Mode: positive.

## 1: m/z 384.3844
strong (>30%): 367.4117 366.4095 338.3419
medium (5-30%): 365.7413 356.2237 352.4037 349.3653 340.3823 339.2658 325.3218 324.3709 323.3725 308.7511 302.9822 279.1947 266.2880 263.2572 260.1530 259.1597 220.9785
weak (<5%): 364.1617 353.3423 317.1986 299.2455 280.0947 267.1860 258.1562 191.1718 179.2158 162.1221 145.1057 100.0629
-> Tentative composition C24H50NO2+. Much of the strong signal is not assigned to this ion. tR 12.5 min.

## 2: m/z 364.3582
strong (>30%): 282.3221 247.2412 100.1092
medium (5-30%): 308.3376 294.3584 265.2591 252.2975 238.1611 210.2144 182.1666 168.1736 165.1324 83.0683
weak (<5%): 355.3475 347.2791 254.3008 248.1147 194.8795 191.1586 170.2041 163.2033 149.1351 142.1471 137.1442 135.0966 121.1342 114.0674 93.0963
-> Tentative composition C24H46NO+. A better scan would help confirm this. Much of the strong signal is not assigned to this ion. tR 12.9 min.

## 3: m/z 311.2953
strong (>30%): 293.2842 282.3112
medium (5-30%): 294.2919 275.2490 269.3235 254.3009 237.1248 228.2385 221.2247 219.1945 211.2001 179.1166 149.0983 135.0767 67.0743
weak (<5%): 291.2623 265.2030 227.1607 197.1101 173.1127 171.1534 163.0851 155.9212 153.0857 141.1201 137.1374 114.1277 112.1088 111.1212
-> Likely formula C20H38O2 ([M+H]+, ion C20H39O2+). Much of the strong signal is not assigned to this ion. tR 12.9 min.

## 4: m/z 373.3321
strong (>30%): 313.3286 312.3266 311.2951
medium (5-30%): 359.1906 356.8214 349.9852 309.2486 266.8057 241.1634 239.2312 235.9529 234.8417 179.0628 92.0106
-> Likely formula C22H44O4 ([M+H]+, ion C22H45O4+). Estimated probability 0.82. tR 12.8 min.
Fragment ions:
- 311.2951 C20H39O2+ loss of C2H6O2
Ranked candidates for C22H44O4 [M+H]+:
- 2-(2-hydroxyethoxy)ethyl octadecanoate, CCCCCCCCCCCCCCCCCC(=O)OCCOCCO (17%)
- 2-(2-hydroxyethoxy)ethyl 16-methylheptadecanoate, CC(C)CCCCCCCCCCCCCCC(=O)OCCOCCO (3%)
- none of these (80%)

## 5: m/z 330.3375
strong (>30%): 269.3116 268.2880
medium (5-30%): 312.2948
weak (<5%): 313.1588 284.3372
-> Tentative composition C20H44NO2+. Much of the strong signal is not assigned to this ion. tR 12.9 min.

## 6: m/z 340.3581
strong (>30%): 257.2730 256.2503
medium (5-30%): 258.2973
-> Tentative composition C22H46NO+. tR 12.6 min.

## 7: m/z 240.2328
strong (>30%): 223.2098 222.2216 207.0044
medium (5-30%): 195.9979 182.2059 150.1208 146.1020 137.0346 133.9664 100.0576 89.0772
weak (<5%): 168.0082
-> Tentative composition C15H30NO+. Much of the strong signal is not assigned to this ion. tR 12.7 min.

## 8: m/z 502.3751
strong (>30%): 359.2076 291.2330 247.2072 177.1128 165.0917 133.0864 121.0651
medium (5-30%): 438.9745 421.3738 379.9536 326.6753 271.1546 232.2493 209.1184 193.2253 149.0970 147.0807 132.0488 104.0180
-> Tentatively CCCCCCCCCc1ccc(OCCOCCOCCOCCOCCOCCO)cc1 or a related isomer (C27H48O7, [M+NH4]+). Estimated probability 0.51. tR 13.0 min.
Fragment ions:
- 359.2076 C18H31O7+
- 271.1546 C14H23O5+
- 247.2072 C17H27O+
- 209.1184 C12H17O3+
- 165.0917 C10H13O2+
- 149.0970 C10H13O+
- 147.0807 C10H11O+
- 121.0651 C8H9O+
Ranked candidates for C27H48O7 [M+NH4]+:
- CCCCCCCCCc1ccc(OCCOCCOCCOCCOCCOCCO)cc1 (37%)
- CCCCCCC(C)(C)c1ccc(OCCOCCOCCOCCOCCOCCO)cc1 (29%)
- CCC(C)CCC(CC)c1ccc(OCCOCCOCCOCCOCCOCCO)cc1 (4%)
- none of these (30%)

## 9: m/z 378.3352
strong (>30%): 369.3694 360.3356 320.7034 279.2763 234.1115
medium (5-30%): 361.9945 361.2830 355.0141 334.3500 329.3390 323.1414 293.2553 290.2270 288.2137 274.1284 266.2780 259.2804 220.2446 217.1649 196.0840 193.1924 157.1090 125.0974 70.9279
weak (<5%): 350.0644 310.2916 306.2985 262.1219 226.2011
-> Tentative composition C22H45NNaO2+. Another ion of the same compound would help confirm this. Much of the strong signal is not assigned to this ion. tR 13.0 min.

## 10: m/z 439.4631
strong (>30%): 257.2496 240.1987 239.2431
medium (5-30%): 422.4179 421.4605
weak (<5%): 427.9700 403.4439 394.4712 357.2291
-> Tentative composition C28H59N2O+. A better scan would help confirm this. Much of the strong signal is not assigned to this ion. tR 12.7 min.

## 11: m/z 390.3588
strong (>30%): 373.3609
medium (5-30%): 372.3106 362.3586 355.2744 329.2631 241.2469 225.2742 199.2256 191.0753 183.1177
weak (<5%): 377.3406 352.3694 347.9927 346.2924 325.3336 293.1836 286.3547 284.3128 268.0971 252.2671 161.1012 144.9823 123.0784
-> Tentative composition C22H48NO4+. Another ion of the same compound would help confirm this. Much of the strong signal is not assigned to this ion. tR 12.8 min.

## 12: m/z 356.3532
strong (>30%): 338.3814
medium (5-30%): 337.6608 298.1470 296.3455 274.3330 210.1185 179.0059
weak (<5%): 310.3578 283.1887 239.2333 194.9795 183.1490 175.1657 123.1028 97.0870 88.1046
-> Composition C22H46NO2+; not identified further. Much of the strong signal is not assigned to this ion. tR 12.5 min.

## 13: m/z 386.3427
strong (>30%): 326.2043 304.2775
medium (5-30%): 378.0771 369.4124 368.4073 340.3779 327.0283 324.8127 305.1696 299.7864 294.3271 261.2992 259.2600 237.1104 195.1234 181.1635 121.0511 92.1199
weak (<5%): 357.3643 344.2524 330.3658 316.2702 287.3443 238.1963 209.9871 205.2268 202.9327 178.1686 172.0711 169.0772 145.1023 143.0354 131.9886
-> Tentative composition C26H44NO+. A better scan would help confirm this. tR 12.8 min.

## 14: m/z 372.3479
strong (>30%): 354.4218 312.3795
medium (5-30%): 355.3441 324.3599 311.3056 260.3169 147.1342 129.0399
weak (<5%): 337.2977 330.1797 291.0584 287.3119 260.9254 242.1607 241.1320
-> Tentative composition C22H46NO3+. Much of the strong signal is not assigned to this ion. tR 12.6 min.

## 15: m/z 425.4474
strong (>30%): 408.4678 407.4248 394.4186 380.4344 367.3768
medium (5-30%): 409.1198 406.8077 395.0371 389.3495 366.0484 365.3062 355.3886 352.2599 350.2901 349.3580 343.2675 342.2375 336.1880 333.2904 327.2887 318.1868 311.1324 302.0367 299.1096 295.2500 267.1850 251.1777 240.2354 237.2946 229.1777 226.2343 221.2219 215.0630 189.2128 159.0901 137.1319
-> Tentative composition C27H57N2O+. A better scan would help confirm this. Much of the strong signal is not assigned to this ion. tR 12.6 min.

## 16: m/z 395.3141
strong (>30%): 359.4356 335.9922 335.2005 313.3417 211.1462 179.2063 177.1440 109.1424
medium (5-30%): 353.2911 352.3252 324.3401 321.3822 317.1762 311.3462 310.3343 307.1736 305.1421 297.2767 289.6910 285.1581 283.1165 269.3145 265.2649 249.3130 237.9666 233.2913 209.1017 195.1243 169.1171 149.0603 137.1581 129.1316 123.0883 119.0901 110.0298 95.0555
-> Composition C22H44NaO4+; not identified further. Another ion of the same compound would help confirm this. Much of the strong signal is not assigned to this ion. tR 12.9 min.

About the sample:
Sample origin: Homo sapiens
Mass spectrometer: LTQ Orbitrap Velos
Study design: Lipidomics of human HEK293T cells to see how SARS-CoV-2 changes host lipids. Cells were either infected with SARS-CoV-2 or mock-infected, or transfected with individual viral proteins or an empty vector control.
This injection: strain: HEK293T; treatment: viral protein NSP5 C145A mutant plasmid; material: cells; time: 48 h
Title: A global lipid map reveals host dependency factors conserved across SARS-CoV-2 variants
